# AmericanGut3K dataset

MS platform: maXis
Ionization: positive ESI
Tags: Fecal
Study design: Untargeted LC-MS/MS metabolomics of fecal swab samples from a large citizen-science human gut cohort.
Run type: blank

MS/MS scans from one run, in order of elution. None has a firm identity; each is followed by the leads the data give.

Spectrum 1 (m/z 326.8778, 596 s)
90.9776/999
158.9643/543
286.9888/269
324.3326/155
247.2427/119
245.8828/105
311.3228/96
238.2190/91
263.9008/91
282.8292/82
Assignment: Likely salt cluster ion: C2H4O4Cl2F3Na3K+. This scan alone may not settle the call.

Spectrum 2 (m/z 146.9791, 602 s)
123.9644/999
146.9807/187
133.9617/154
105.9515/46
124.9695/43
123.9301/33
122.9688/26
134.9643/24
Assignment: Likely inorganic or metal-containing ion.

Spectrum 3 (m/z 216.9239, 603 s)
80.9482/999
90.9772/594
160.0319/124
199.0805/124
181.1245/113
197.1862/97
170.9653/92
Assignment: Likely salt cluster ion: C2H2O4ClNa4+. This scan alone may not settle the call.

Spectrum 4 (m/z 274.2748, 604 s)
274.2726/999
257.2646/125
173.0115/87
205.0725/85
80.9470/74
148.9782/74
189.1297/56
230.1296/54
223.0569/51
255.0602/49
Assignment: Tentative composition C16H36NO2+. This scan alone may not settle the call.

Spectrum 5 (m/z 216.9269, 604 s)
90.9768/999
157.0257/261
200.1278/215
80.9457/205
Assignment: Likely inorganic or metal-containing ion.

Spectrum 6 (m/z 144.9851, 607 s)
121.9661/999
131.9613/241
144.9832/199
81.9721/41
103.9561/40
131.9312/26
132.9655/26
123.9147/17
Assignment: Likely inorganic or metal-containing ion. This scan alone may not settle the call.

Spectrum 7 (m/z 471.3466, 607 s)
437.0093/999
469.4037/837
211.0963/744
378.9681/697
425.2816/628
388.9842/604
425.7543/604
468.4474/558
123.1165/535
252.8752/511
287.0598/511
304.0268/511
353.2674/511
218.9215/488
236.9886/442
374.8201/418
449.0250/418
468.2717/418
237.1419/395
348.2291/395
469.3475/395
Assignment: Tentative composition C30H47O4+.

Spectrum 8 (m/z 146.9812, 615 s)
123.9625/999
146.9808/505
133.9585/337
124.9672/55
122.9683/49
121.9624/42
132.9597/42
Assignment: Likely inorganic or metal-containing ion.

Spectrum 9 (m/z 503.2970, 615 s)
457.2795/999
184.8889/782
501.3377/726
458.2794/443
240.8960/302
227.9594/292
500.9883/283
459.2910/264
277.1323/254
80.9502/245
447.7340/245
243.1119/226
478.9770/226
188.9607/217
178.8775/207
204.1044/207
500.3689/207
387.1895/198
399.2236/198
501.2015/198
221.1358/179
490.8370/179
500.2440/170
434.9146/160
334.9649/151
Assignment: Tentative composition C27H44NaO7+. This scan alone may not settle the call.

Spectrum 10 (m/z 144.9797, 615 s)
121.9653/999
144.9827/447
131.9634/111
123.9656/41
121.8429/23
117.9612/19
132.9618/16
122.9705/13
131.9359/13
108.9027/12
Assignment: Likely inorganic or metal-containing ion.

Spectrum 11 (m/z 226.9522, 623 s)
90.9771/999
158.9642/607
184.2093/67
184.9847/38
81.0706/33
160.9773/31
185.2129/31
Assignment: Likely salt cluster ion: C3HO4F3Na3+. This scan alone may not settle the call.

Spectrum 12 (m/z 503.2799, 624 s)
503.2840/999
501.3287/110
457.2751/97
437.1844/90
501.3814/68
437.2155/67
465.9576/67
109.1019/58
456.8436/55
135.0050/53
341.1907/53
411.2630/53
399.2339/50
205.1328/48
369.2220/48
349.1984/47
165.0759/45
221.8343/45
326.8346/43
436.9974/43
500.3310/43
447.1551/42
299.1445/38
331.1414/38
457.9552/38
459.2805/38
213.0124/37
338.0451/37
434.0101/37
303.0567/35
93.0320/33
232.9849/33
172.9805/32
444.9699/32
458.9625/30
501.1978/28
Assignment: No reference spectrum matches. Formula: undetermined. Neutral losses: CH2O2 to 457.2751. Fragments with one fitting formula: 109.1019 C8H13+.

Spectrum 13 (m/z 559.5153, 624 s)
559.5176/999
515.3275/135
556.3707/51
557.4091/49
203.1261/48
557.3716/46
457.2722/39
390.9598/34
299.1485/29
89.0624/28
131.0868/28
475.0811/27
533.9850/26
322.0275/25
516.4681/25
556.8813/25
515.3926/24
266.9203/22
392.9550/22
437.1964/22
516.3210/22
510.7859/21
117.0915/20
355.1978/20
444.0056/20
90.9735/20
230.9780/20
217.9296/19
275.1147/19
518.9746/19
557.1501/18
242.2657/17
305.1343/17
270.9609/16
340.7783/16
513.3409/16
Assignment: Tentative composition C34H68N2NaO2+. This ion alone may not settle the call.

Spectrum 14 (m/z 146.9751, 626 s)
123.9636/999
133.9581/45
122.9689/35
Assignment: Likely inorganic or metal-containing ion.

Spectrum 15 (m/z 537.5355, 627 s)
282.2802/999 <C18H36NO+>
537.5349/498 <C34H69N2O2+ precursor>
283.2828/200
299.3055/198 <C18H39N2O+>
281.2947/157 <C18H37N2+>
300.3082/50
282.2428/27
284.2828/21
519.5532/18
310.3093/16
162.9978/15
254.2451/14
258.1711/12
415.2157/12
83.0876/12
309.3190/12
518.4011/11
468.9302/10
477.2774/10
Assignment: [M+H]+ of C34H68N2O2; a weak lead is N-[2-(hexadecanoylamino)ethyl]hexadecanamide, CCCCCCCCCCCCCCCC(=O)NCCNC(=O)CCCCCCCCCCCCCCC or something close to it.
Candidates for C34H68N2O2 [M+H]+, with the chance of each: N-[2-(hexadecanoylamino)ethyl]hexadecanamide, CCCCCCCCCCCCCCCC(=O)NCCNC(=O)CCCCCCCCCCCCCCC (68%); not listed (32%)

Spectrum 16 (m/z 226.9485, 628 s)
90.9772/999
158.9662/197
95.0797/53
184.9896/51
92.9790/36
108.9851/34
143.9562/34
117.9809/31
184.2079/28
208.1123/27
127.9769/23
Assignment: Likely inorganic or metal-containing ion. This scan alone may not settle the call.
